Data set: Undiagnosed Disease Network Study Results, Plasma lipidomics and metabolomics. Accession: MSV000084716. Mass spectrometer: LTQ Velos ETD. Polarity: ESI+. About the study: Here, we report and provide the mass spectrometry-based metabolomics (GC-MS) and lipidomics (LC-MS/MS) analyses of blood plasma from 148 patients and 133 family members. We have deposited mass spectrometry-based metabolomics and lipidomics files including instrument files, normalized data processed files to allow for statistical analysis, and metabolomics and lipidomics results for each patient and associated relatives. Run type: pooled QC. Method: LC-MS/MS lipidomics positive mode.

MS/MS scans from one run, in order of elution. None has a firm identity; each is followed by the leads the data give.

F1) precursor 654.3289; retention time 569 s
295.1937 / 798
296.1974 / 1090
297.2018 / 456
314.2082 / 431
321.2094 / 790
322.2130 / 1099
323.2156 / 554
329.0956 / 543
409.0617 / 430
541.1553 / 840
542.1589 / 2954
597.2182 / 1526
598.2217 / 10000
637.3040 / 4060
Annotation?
Tentative composition C33H54NO8P2+. The call may need more than this one scan.

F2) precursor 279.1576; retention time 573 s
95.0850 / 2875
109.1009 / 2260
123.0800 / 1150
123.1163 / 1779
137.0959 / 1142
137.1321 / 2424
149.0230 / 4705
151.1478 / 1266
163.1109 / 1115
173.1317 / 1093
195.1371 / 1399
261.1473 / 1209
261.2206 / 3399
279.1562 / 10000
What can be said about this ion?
Ion C16H23O4+, likely [M+H]+ of C16H22O4; structure open. Likely class: Benzene and substituted derivatives.
Structure candidates for C16H22O4 [M+H]+, most likely first: 0.30 Dibutyl phthalate, CCCCOC(=O)c1ccccc1C(=O)OCCCC | 0.10 Diisobutyl phthalate, CC(C)COC(=O)c1ccccc1C(=O)OCC(C)C | 0.04 MEHP, CCCCC(CC)COC(=O)c1ccccc1C(=O)O | 0.56 not listed
Assigned peaks: 279.1562: precursor | 261.1473: C16H21O3+ (loss of H2O) | 195.1371: C12H19O2+ (loss of C4H4O2) | 173.1317: C13H17+ | 163.1109: C11H15O+ | 151.1478: C11H19+ | 149.0230: C8H5O3+ | 137.1321: C10H17+ | 137.0959: C9H13O+ | 123.1163: C9H15+ | 123.0800: C8H11O+ | 109.1009: C8H13+ | 95.0850: C7H11+

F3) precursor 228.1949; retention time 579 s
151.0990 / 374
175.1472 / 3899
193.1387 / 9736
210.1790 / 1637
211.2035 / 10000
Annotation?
Ion formula C13H26NO2+; adduct and structure open. A better scan would help confirm this. Some main peaks are unassigned, so the spectrum may be mixed.

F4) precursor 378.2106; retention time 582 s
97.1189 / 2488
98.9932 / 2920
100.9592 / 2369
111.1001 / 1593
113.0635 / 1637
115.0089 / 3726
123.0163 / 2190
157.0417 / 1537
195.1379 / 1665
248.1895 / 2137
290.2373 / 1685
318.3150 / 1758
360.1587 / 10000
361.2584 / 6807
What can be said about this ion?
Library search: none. No formula scored well.

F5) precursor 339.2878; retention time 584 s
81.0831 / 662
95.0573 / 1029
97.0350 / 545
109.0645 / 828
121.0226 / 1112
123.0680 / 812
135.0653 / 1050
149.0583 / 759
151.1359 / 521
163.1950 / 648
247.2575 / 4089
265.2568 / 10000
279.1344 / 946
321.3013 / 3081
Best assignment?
Tentative composition C21H39O3+. A better scan would help confirm this. Some main peaks are unassigned, so the spectrum may be mixed.

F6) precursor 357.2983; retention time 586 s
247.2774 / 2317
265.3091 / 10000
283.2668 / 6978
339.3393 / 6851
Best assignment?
Ion formula C21H41O4+; adduct and structure open. A better scan would help confirm this. Some main peaks are unassigned, so the spectrum may be mixed.

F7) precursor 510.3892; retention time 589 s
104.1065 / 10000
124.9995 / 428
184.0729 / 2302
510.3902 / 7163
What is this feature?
Probably LPC O-18:0, C26H56NO6P, as [M+H]+.
Assigned peaks: 510.3902: precursor | 184.0729: C5H15NO4P+ | 124.9995: C2H6O4P+ | 104.1065: C5H14NO+

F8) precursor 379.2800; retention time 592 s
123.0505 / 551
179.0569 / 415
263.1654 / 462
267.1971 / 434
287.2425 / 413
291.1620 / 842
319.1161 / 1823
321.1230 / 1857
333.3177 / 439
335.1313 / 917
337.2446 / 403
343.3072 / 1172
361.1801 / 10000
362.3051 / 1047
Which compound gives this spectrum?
Ion formula C21H40NaO4+; adduct and structure open. Another ion of the same compound would help confirm this. Some main peaks are unassigned, so the spectrum may be mixed.

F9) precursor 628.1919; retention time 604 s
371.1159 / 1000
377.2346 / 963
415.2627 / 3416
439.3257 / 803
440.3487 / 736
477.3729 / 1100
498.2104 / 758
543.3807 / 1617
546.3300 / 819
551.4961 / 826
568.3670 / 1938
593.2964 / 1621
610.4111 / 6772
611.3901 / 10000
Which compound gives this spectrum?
Likely siloxane background ion. A better scan would help confirm this.

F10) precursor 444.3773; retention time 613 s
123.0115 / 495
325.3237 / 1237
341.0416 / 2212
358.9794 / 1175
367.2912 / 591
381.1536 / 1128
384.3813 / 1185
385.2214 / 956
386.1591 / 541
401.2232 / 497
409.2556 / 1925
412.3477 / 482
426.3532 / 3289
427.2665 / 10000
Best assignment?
Likely siloxane background ion. A better scan would help confirm this.

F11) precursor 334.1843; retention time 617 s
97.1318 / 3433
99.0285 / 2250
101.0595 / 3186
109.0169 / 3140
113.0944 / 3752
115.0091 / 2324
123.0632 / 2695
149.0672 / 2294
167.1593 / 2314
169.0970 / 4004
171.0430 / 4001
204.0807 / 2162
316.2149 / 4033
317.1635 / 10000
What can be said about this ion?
Ion formula C15H28NO7+; adduct and structure open. A better scan would help confirm this. Some main peaks are unassigned, so the spectrum may be mixed.

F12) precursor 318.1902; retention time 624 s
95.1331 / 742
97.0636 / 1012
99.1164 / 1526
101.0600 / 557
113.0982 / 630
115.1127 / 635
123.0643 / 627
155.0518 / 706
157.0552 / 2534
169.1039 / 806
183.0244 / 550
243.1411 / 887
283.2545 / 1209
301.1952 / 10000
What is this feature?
Ion formula C15H28NO6+; adduct and structure open. A better scan would help confirm this. Some main peaks are unassigned, so the spectrum may be mixed.

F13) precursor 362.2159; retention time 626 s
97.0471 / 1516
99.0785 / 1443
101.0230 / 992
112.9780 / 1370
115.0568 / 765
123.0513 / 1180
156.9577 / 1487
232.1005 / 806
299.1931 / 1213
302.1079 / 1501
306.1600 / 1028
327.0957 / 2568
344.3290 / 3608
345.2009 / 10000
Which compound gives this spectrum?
Tentative composition C17H32NO7+. A better scan would help confirm this. Some main peaks are unassigned, so the spectrum may be mixed.

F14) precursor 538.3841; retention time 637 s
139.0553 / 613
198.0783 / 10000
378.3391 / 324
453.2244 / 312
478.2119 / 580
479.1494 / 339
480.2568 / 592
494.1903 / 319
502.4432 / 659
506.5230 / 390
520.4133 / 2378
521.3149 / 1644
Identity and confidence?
Ion formula C27H57NO7P+; adduct and structure open. A better scan would help confirm this. Some main peaks are unassigned, so the spectrum may be mixed.

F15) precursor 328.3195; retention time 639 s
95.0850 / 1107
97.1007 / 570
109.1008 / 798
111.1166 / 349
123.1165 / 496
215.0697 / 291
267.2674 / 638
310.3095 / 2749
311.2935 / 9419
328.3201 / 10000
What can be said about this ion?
Likely NAE 18:0, CCCCCCCCCCCCCCCCCC(=O)NCCO or a close isomer (C20H41NO2, [M+H]+). Likely class: Organonitrogen compounds.
Structure candidates for C20H41NO2 [M+H]+, most likely first: 0.70 NAE 18:0, CCCCCCCCCCCCCCCCCC(=O)NCCO | 0.30 not listed
Assigned peaks: 328.3201: precursor | 311.2935: C20H39O2+ (loss of NH3) | 310.3095: C20H40NO+ (loss of H2O) | 267.2674: C18H35O+ (loss of C2H7NO) | 123.1165: C9H15+ | 109.1008: C8H13+ | 97.1007: C7H13+ | 95.0850: C7H11+

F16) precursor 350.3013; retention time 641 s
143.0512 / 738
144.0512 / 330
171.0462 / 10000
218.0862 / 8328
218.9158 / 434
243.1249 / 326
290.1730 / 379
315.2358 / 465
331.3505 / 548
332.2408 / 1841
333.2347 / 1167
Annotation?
Ion formula C20H41NNaO2+; adduct and structure open. Another ion of the same compound would help confirm this.

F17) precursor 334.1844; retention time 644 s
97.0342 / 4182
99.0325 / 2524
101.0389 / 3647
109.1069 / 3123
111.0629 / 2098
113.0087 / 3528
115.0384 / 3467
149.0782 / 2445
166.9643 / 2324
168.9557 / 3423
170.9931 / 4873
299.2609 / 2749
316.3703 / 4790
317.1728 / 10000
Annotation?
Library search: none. No formula scored well. By mass alone: 115.0384 C5H7O3+, 101.0389 C8H5+.

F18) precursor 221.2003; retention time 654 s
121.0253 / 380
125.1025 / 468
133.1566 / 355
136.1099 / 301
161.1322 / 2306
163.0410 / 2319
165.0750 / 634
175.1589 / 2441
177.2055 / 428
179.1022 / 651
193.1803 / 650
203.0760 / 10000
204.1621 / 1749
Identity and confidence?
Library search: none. No formula scored well. Mass differences fit C2H6O to 175.1589. By mass alone: 161.1322 C12H17+.

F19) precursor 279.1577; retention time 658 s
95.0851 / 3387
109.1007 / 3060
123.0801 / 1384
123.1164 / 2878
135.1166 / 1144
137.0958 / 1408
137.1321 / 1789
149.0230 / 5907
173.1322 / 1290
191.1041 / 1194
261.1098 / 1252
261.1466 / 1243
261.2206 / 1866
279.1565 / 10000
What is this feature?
Ion C16H23O4+, likely [M+H]+ of C16H22O4; structure open. Likely class: Benzene and substituted derivatives.
Structure candidates for C16H22O4 [M+H]+, most likely first: 0.30 Dibutyl phthalate, CCCCOC(=O)c1ccccc1C(=O)OCCCC | 0.10 Diisobutyl phthalate, CC(C)COC(=O)c1ccccc1C(=O)OCC(C)C | 0.04 MEHP, CCCCC(CC)COC(=O)c1ccccc1C(=O)O | 0.56 not listed
Assigned peaks: 279.1565: precursor | 173.1322: C13H17+ | 149.0230: C8H5O3+ | 137.1321: C10H17+ | 137.0958: C9H13O+ | 135.1166: C10H15+ | 123.1164: C9H15+ | 123.0801: C8H11O+ | 109.1007: C8H13+ | 95.0851: C7H11+

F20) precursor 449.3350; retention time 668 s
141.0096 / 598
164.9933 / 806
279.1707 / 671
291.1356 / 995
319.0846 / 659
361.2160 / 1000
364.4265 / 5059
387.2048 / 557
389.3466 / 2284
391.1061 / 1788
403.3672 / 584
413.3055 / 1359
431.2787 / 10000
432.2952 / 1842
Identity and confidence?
Tentative composition C26H45N2O4+. A better scan would help confirm this. Some main peaks are unassigned, so the spectrum may be mixed.

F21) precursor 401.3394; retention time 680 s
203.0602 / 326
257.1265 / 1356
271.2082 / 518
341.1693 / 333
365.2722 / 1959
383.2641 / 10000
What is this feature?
Ion formula C27H45O2+; adduct and structure open. A better scan would help confirm this. Some main peaks are unassigned, so the spectrum may be mixed.

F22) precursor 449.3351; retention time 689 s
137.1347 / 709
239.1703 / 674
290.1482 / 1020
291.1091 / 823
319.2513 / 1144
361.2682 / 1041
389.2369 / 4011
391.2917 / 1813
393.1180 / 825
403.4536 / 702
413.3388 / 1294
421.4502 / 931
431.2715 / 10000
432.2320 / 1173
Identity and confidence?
Tentative composition C26H45N2O4+. A better scan would help confirm this. Some main peaks are unassigned, so the spectrum may be mixed.

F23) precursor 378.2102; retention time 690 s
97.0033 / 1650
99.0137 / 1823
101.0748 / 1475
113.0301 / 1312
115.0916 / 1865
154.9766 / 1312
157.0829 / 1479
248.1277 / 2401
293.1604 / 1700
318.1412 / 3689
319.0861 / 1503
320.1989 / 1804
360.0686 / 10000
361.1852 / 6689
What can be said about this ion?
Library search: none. No formula scored well. Mass differences fit NH3 to 361.1852.

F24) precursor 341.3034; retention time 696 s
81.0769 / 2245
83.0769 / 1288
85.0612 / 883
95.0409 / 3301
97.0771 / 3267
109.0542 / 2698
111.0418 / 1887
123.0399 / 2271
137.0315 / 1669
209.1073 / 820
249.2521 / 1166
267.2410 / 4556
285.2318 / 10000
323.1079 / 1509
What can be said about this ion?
Tentative composition C21H41O3+. A better scan would help confirm this. Some main peaks are unassigned, so the spectrum may be mixed.

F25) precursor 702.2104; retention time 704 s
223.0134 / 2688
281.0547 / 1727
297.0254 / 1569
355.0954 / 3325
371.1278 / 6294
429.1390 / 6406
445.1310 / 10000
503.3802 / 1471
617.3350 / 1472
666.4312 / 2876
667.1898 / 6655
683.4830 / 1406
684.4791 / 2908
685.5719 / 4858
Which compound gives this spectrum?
Likely siloxane background ion. A better scan would help confirm this.

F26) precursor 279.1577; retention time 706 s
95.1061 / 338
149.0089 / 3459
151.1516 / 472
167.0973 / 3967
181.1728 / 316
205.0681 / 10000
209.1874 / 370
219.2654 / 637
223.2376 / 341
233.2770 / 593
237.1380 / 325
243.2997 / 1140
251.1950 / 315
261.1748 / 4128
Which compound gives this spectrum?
Ion formula C16H23O4+; adduct and structure open. A better scan would help confirm this. Some main peaks are unassigned, so the spectrum may be mixed.

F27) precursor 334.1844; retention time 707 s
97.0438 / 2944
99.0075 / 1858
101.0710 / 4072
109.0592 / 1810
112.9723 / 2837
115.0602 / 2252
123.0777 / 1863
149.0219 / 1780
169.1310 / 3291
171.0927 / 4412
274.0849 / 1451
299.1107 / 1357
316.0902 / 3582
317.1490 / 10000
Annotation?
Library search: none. No formula scored well. By mass alone: 101.0710 C4H9N2O+, 99.0075 C4H3O3+.

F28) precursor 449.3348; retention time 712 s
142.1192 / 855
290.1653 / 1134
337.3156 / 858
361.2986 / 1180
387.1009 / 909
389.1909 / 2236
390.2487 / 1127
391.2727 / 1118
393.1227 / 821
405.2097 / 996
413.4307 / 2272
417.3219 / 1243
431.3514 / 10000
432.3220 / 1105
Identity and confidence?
Tentative composition C26H45N2O4+. A better scan would help confirm this. Some main peaks are unassigned, so the spectrum may be mixed.

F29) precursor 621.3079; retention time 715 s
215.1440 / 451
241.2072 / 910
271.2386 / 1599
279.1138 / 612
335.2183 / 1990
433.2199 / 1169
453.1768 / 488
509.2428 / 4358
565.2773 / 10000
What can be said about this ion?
Ion formula C33H51O7P2+; adduct and structure open. A better scan would help confirm this. Some main peaks are unassigned, so the spectrum may be mixed.
